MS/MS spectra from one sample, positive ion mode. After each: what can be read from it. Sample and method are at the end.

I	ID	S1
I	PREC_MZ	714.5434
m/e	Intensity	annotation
155.153	6.5
173.082	5.8
239.230	5.4
265.247	8.7
282.280	7.8	C18H36NO+
308.295	10.1	C20H38NO+
332.038	5.7
339.317	5.4
532.113	5.4
577.442	9.6
577.520	100.0	C37H69O4+
578.518	17.2
711.416	5.6
712.437	7.2
$$$$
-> Tentatively the lipid PE 35:1 (C40H78NO8P, [M+H-H2O]+). (p = 0.64). Retention time: 508 s.

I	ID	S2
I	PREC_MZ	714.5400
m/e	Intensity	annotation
123.119	7.4
169.163	7.8
173.080	7.3
282.279	20.2	C18H36NO+
339.293	7.6
401.944	7.7
511.912	7.4
576.100	7.6
576.501	8.5	C36H66NO4+
577.520	100.0	C37H69O4+
578.520	34.5
578.590	9.4	C38H76NO2+
711.423	7.7
712.441	10.4
$$$$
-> Tentatively the lipid PE 35:1 (C40H78NO8P, [M+H-H2O]+). A better scan would help confirm this. (p = 0.69). Retention time: 510 s.

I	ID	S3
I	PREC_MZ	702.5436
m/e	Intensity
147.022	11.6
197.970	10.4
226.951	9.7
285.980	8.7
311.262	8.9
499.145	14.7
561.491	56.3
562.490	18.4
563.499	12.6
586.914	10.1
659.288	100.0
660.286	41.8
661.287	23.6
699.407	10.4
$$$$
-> Best ion formula, uncertain: C39H77NO7P+. Some main peaks are unassigned, so the spectrum may be mixed. Retention time: 512 s.

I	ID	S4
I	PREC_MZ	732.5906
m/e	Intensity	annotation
137.129	6.3
163.149	6.6	C12H19+
184.075	21.0	C12H10NO+
198.060	6.2
239.256	6.0
282.285	6.0
465.475	7.6
589.520	7.9	C38H69O4+
591.534	100.0	C38H71O4+
592.536	60.9
593.533	21.2
728.478	8.2
729.485	7.0
730.545	9.7
$$$$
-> Tentatively the lipid PC O-33:1 (C41H82NO7P, [M+H]+). A better scan would help confirm this. (p = 0.67). Retention time: 535 s.

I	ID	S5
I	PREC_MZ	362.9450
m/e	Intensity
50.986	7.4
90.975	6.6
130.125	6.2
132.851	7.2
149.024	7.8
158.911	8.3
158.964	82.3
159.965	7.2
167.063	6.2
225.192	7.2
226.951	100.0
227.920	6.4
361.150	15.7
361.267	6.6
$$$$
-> Reads as inorganic or metal-containing ion. (p = 0.80). Retention time: 709 s.

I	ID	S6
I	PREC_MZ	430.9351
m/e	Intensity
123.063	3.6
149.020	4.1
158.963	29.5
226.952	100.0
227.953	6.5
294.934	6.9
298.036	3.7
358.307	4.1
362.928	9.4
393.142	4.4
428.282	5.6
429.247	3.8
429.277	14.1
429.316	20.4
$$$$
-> Reads as inorganic or metal-containing ion. (p = 0.80). Retention time: 725 s.

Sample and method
Organism: Pseudomonas
Mass spectrometer: maXis
Preparation in this study: Bacterial cultures extracted with ethyl acetate or methanol; LC-MS on a maXis qTOF.
Study design: Pseudomonas isolates from human cystic fibrosis lungs were cultured and extracted with ethyl acetate or methanol for metabolomics. Controls are solvent or medium blanks. The design compares extraction solvents across isolates.
Extract: ethyl acetate
Title: Pseudomonas Isolates HumanLung CF
